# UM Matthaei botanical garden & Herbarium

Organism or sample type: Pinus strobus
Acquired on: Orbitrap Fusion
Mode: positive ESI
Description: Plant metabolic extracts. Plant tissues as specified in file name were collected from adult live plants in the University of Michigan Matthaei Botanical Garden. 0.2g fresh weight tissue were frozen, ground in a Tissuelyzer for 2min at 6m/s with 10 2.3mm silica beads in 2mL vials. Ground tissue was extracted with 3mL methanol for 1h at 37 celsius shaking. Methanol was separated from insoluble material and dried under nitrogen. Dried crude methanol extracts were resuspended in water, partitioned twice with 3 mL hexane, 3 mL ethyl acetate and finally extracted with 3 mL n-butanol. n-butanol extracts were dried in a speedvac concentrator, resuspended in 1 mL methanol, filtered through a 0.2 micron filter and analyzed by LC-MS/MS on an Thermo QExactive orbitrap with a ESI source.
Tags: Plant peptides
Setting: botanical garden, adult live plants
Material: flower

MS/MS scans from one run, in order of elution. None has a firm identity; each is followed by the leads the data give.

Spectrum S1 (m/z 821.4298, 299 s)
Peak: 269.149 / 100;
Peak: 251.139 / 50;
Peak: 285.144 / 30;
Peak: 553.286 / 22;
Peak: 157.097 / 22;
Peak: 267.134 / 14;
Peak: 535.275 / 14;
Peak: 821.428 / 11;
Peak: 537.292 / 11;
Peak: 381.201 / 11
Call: Tentative composition C41H66NaO15+. This ion alone may not settle the call.

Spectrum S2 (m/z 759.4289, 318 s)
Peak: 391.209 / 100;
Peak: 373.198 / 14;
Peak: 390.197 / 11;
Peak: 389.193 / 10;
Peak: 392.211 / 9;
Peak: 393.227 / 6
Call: Tentative composition C40H64NaO12+.
Peak formulas, by exact mass: 373.198 = C20H30NaO5+; 389.193 = C20H30NaO6+; 391.209 = C20H32NaO6+

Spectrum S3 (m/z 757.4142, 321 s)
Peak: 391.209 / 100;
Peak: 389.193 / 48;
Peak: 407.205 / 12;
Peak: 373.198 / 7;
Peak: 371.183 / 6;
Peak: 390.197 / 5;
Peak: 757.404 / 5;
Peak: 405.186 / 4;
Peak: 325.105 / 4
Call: Candidate ion formulas, none certain: C40H62NaO12+ 0.40. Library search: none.

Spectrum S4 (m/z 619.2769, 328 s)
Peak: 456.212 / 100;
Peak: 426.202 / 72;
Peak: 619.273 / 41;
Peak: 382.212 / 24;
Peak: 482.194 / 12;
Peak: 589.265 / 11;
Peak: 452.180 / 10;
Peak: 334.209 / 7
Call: Tentative composition C33H39N4O8+. This scan alone may not settle the call.
Peak formulas, by exact mass: 382.212 = C22H28N3O3+; 426.202 = C23H28N3O5+; 452.180 = C24H26N3O6+; 456.212 = C24H30N3O6+; 482.194 = C25H28N3O7+; 589.265 = C32H37N4O7+ loss of CH2O; 619.273 = C33H39N4O8+ precursor

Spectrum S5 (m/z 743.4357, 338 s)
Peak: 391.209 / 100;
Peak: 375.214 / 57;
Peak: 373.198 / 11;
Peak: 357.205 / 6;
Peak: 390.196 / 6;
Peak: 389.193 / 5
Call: Tentative composition C40H64NaO11+.
Peak formulas, by exact mass: 373.198 = C20H30NaO5+; 375.214 = C20H32NaO5+; 389.193 = C20H30NaO6+; 391.209 = C20H32NaO6+

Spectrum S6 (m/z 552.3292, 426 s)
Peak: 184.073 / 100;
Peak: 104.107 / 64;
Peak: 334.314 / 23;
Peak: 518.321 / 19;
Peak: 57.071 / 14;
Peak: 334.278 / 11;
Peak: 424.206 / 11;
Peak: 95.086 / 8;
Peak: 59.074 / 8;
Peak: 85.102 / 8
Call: Tentative composition C26H51NO9P+.
Peak formulas, by exact mass: 57.071 = C4H9+; 85.102 = C6H13+; 95.086 = C7H11+; 104.107 = C5H14NO+; 184.073 = C5H15NO4P+

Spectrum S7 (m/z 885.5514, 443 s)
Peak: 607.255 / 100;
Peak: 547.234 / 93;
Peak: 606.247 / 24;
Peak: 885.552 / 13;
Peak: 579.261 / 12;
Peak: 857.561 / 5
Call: [M+H]+ of C55H72N4O6; a weak lead is Pheophytin-b, C=Cc1c(C)c2cc3nc(c4c5[nH]c(cc6nc(cc1[nH]2)C(C=O)=C6CC)c(C)c5C(=O)C4C(=O)OC)C(CCC(=O)OCC=C(C)CCCC(C)CCCC(C)CCCC(C)C)C3C or something close to it.
Structure candidates for C55H72N4O6 [M+H]+, most likely first: Pheophytin-b, C=Cc1c(C)c2cc3nc(c4c5[nH]c(cc6nc(cc1[nH]2)C(C=O)=C6CC)c(C)c5C(=O)C4C(=O)OC)C(CCC(=O)OCC=C(C)CCCC(C)CCCC(C)CCCC(C)C)C3C 0.67; something else 0.33
Peak formulas, by exact mass: 547.234 = C33H31N4O4+; 579.261 = C34H35N4O5+; 606.247 = C35H34N4O6+•; 607.255 = C35H35N4O6+; 857.561 = C54H73N4O5+ loss of CO; 885.552 = C55H73N4O6+ precursor

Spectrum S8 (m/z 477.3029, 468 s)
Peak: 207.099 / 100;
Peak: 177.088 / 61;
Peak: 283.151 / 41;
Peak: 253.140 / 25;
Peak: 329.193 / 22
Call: No confident formula. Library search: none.

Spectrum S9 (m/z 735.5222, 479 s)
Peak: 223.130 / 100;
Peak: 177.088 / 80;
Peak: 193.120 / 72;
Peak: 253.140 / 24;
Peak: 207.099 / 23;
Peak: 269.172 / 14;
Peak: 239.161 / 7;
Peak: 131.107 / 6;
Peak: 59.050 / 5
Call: Tentative composition C37H76NaO12+. This ion alone may not settle the call.
Peak formulas, by exact mass: 59.050 = C3H7O+; 131.107 = C7H15O2+; 239.161 = C12H24NaO3+; 269.172 = C13H26NaO4+

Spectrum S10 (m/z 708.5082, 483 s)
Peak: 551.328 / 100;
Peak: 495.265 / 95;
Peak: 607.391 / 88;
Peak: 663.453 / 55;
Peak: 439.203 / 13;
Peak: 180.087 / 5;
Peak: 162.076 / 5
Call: Neutral losses: C2H7N to 663.453. Candidate ion formulas, none certain: C37H76NO7P2+ 0.51. If right, neutral C37H75NO7P2, [M+H]+. Under C37H76NO7P2+: fragments: 663.453 C35H69O7P2+, 607.391 C31H61O7P2+, 551.328 C27H53O7P2+, 495.265 C23H45O7P2+, 439.203 C19H37O7P2+, 162.076 C6H12NO4+. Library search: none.

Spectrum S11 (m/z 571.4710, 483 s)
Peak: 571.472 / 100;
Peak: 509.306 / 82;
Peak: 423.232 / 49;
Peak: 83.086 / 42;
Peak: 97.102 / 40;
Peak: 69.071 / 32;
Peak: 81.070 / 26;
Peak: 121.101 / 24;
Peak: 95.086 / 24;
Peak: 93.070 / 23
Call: Tentative composition C37H63O4+.
Peak formulas, by exact mass: 69.071 = C5H9+; 81.070 = C6H9+; 83.086 = C6H11+; 93.070 = C7H9+; 95.086 = C7H11+; 97.102 = C7H13+; 121.101 = C9H13+; 571.472 = C37H63O4+ precursor

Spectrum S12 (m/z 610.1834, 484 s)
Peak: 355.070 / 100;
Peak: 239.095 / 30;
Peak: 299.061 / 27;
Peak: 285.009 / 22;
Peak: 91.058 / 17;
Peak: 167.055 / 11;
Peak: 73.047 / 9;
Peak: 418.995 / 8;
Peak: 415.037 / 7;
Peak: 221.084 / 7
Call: Reads as siloxane background ion.

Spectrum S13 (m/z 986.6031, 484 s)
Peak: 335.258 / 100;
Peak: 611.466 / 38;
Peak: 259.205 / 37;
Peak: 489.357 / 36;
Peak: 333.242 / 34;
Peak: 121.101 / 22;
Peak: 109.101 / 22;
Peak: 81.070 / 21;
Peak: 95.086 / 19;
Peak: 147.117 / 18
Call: By mass alone: 147.117 C11H15+, 121.101 C9H13+, 109.101 C8H13+, 95.086 C7H11+, 81.070 C6H9+. No confident formula. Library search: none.

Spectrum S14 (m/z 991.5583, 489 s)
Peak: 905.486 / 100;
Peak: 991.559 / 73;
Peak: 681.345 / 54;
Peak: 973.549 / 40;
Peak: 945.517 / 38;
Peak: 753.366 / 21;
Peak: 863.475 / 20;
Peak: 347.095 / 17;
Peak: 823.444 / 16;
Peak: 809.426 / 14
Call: Neutral losses: H2O to 973.549, C2H6O to 945.517. No confident formula. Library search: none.

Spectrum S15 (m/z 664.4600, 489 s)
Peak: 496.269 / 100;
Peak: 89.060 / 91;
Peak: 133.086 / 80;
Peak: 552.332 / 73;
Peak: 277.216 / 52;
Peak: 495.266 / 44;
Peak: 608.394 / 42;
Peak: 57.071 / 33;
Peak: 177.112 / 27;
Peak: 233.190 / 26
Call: Tentative composition C34H66NO11+.
Peak formulas, by exact mass: 57.071 = C4H9+; 89.060 = C4H9O2+; 133.086 = C6H13O3+; 177.112 = C8H17O4+; 233.190 = C16H25O+; 277.216 = C18H29O2+

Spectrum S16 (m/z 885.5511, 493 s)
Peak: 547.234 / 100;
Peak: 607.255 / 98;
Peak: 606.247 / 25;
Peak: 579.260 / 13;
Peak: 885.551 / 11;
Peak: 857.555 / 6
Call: [M+H]+ of C55H72N4O6; a weak lead is Pheophytin-b, C=Cc1c(C)c2cc3nc(c4c5[nH]c(cc6nc(cc1[nH]2)C(C=O)=C6CC)c(C)c5C(=O)C4C(=O)OC)C(CCC(=O)OCC=C(C)CCCC(C)CCCC(C)CCCC(C)C)C3C or something close to it.
Structure candidates for C55H72N4O6 [M+H]+, most likely first: Pheophytin-b, C=Cc1c(C)c2cc3nc(c4c5[nH]c(cc6nc(cc1[nH]2)C(C=O)=C6CC)c(C)c5C(=O)C4C(=O)OC)C(CCC(=O)OCC=C(C)CCCC(C)CCCC(C)CCCC(C)C)C3C 0.67; something else 0.33
Peak formulas, by exact mass: 547.234 = C33H31N4O4+; 579.260 = C34H35N4O5+; 606.247 = C35H34N4O6+•; 607.255 = C35H35N4O6+; 857.555 = C54H73N4O5+ loss of CO; 885.551 = C55H73N4O6+ precursor

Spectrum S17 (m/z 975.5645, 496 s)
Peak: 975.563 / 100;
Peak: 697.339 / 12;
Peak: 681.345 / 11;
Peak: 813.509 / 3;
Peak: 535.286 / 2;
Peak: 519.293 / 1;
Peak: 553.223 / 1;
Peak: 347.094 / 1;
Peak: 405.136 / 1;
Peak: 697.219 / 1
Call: Tentative composition C43H90N2NaO16P2+. This ion alone may not settle the call.

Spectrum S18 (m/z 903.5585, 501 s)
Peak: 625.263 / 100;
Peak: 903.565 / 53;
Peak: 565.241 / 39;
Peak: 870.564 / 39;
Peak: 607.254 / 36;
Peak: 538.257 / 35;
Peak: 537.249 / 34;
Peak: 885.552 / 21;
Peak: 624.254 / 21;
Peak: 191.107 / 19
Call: Tentative composition C55H75N4O7+.
Peak formulas, by exact mass: 191.107 = C12H15O2+; 537.249 = C32H33N4O4+; 607.254 = C35H35N4O6+; 885.552 = C55H73N4O6+ loss of H2O; 903.565 = C55H75N4O7+ precursor

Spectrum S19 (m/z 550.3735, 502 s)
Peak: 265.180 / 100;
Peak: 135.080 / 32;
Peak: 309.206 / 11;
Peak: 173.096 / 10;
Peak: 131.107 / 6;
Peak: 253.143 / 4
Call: Tentatively CCCCOCCOCC(O)COc1ccc(C(C)(C)c2ccc(OCC(O)COCCCC)cc2)cc1 (C31H48O7, [M+NH4]+). Likely class: Benzene and substituted derivatives.
Structure candidates for C31H48O7 [M+NH4]+, most likely first: CCCCOCCOCC(O)COc1ccc(C(C)(C)c2ccc(OCC(O)COCCCC)cc2)cc1 0.65; CC(C)COCCOCC(O)COc1ccc(C(C)(C)c2ccc(OCC(O)COCC(C)C)cc2)cc1 (in silico) 0.03; something else 0.32
Peak formulas, by exact mass: 131.107 = C7H15O2+; 135.080 = C9H11O+; 173.096 = C12H13O+; 253.143 = C14H21O4+; 265.180 = C16H25O3+; 309.206 = C18H29O4+

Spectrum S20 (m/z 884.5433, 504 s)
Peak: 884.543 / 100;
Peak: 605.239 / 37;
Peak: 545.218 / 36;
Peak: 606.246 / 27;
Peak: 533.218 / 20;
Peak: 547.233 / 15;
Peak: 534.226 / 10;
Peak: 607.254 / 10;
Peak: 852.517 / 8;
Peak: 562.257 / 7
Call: Tentative composition C43H80NO17+. The selected precursor is its M+2 isotope peak.

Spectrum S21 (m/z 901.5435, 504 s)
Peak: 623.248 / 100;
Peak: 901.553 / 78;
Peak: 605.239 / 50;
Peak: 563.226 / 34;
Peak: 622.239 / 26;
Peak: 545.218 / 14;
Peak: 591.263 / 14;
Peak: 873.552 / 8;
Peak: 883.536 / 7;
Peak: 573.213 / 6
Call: Tentative composition C55H73N4O7+.
Structure candidates for C55H72N4O7 [M+H]+, most likely first: C=CC1=C(C)C2=NC1=CC1=NC(=C(CC)C1=CO)C=c1[nH]c3c(c1C)C(=O)C(O)(C(=O)OC)C=3C1=NC(=C2)C(C)C1CCC(=O)OCC=C(C)CCCC(C)CCCC(C)CCCC(C)C 0.50; something else 0.50
Peak formulas, by exact mass: 545.218 = C33H29N4O4+; 573.213 = C34H29N4O5+; 591.263 = C35H35N4O5+; 605.239 = C35H33N4O6+; 623.248 = C35H35N4O7+; 873.552 = C54H73N4O6+ loss of CO; 883.536 = C55H71N4O6+ loss of H2O; 901.553 = C55H73N4O7+ precursor

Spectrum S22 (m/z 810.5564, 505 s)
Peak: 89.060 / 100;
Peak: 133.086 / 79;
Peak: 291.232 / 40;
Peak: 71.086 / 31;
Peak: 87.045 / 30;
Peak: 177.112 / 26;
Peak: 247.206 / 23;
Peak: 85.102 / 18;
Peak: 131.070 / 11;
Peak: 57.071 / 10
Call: [M+NH4]+ of C41H76O14; a weak lead is CCCCCCCCCc1ccc(OCCOCCOCCOCCOCCOCCOCCOCCOCCOCCOCCOCCOCCO)cc1 or something close to it.
Structure candidates for C41H76O14 [M+NH4]+, most likely first: CCCCCCCCCc1ccc(OCCOCCOCCOCCOCCOCCOCCOCCOCCOCCOCCOCCOCCO)cc1 0.23; CCCCCCC(C)(C)c1ccc(OCCOCCOCCOCCOCCOCCOCCOCCOCCOCCOCCOCCOCCO)cc1 0.05; CCC(C)CCC(CC)c1ccc(OCCOCCOCCOCCOCCOCCOCCOCCOCCOCCOCCOCCOCCO)cc1 0.05; CCCCCC(C)(CC)c1ccc(OCCOCCOCCOCCOCCOCCOCCOCCOCCOCCOCCOCCOCCO)cc1 0.03; something else 0.64
Peak formulas, by exact mass: 57.071 = C4H9+; 71.086 = C5H11+; 85.102 = C6H13+; 87.045 = C4H7O2+; 89.060 = C4H9O2+; 131.070 = C6H11O3+; 133.086 = C6H13O3+; 177.112 = C8H17O4+; 247.206 = C17H27O+; 291.232 = C19H31O2+

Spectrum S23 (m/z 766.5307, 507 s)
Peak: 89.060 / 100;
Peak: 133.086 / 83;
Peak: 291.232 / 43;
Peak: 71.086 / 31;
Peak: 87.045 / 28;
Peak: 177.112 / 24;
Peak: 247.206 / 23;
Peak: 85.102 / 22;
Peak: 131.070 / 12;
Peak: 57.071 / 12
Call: [M+NH4]+ of C39H72O13; a weak lead is CCCCCCCCCc1ccc(OCCOCCOCCOCCOCCOCCOCCOCCOCCOCCOCCOCCO)cc1 or something close to it.
Structure candidates for C39H72O13 [M+NH4]+, most likely first: CCCCCCCCCc1ccc(OCCOCCOCCOCCOCCOCCOCCOCCOCCOCCOCCOCCO)cc1 0.33; CCCCCCC(C)(C)c1ccc(OCCOCCOCCOCCOCCOCCOCCOCCOCCOCCOCCOCCO)cc1 0.04; something else 0.63
Peak formulas, by exact mass: 57.071 = C4H9+; 71.086 = C5H11+; 85.102 = C6H13+; 87.045 = C4H7O2+; 89.060 = C4H9O2+; 131.070 = C6H11O3+; 133.086 = C6H13O3+; 177.112 = C8H17O4+; 247.206 = C17H27O+; 291.232 = C19H31O2+

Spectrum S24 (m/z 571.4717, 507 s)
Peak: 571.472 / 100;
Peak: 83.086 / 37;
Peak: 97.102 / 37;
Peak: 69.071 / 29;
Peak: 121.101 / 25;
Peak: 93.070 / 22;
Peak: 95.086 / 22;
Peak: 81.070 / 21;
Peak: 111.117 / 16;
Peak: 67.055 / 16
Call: Tentative composition C37H63O4+.
Peak formulas, by exact mass: 67.055 = C5H7+; 69.071 = C5H9+; 81.070 = C6H9+; 83.086 = C6H11+; 93.070 = C7H9+; 95.086 = C7H11+; 97.102 = C7H13+; 111.117 = C8H15+; 121.101 = C9H13+; 571.472 = C37H63O4+ precursor

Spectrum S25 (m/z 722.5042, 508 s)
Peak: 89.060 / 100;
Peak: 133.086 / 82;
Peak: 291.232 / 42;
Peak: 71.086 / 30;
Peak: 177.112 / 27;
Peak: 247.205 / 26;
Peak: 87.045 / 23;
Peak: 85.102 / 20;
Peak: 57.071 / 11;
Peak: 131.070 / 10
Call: [M+NH4]+ of C37H68O12; a weak lead is CCCCCCCCCc1ccc(OCCOCCOCCOCCOCCOCCOCCOCCOCCOCCOCCO)cc1 or something close to it. Likely class: Phenol ethers.
Structure candidates for C37H68O12 [M+NH4]+, most likely first: CCCCCCCCCc1ccc(OCCOCCOCCOCCOCCOCCOCCOCCOCCOCCOCCO)cc1 0.37; CCCCCCC(C)(C)c1ccc(OCCOCCOCCOCCOCCOCCOCCOCCOCCOCCOCCO)cc1 0.11; CCC(C)CCC(CC)c1ccc(OCCOCCOCCOCCOCCOCCOCCOCCOCCOCCOCCO)cc1 0.06; something else 0.46
Peak formulas, by exact mass: 57.071 = C4H9+; 71.086 = C5H11+; 85.102 = C6H13+; 87.045 = C4H7O2+; 89.060 = C4H9O2+; 131.070 = C6H11O3+; 133.086 = C6H13O3+; 177.112 = C8H17O4+; 247.205 = C17H27O+; 291.232 = C19H31O2+

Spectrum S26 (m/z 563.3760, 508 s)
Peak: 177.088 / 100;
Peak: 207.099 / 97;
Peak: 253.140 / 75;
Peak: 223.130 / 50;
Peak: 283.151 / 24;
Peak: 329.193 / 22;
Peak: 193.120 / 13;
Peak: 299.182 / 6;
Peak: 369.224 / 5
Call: Candidate ion formulas, none certain: C27H56NaO10+ 0.45. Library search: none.

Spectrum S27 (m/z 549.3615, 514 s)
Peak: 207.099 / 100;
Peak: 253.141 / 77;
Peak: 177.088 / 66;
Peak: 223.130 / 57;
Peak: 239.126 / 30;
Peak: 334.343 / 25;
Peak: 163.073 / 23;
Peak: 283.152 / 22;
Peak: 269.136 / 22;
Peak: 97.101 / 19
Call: By mass alone: 97.101 C7H13+. No confident formula. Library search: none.
